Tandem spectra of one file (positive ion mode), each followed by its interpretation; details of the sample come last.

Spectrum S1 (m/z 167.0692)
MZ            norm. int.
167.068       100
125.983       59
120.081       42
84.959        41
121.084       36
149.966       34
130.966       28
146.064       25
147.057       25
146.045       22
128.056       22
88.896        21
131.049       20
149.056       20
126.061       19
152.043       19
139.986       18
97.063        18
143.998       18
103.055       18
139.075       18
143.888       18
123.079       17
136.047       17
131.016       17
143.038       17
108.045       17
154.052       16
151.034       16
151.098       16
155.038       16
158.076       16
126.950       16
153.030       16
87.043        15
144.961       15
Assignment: Precursor loses CO to 139.075, 2 H2O to 131.049, CO2 to 123.079. By mass alone: 87.043 C4H7O2+. Retention 69 s.

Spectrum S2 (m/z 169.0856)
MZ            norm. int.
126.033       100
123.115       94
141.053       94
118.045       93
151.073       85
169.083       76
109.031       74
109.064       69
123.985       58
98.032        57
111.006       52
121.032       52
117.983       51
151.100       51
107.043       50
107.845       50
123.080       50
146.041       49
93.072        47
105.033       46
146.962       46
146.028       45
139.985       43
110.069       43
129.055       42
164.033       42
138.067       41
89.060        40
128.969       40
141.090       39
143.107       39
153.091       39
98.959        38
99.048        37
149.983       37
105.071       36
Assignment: Ion formula probably C9H13O3+. Much of the strong signal is not assigned to this ion. Retention 103 s.

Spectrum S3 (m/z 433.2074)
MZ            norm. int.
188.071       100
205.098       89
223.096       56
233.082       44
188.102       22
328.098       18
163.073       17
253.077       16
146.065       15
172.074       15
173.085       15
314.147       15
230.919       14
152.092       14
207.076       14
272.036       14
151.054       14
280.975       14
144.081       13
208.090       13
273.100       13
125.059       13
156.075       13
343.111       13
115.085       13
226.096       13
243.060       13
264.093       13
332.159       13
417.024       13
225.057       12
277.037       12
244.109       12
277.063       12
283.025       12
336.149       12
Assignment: By mass alone: 144.081 C10H10N+, 115.085 C5H11N2O+. Retention 107 s.

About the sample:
Sample origin: Homo sapiens
Instrument: maXis (Bruker Daltonics maXis series)
Study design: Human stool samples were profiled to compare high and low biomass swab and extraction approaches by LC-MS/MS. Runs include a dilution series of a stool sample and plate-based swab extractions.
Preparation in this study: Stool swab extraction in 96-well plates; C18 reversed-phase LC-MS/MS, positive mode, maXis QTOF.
Run details: material: human stool
Project: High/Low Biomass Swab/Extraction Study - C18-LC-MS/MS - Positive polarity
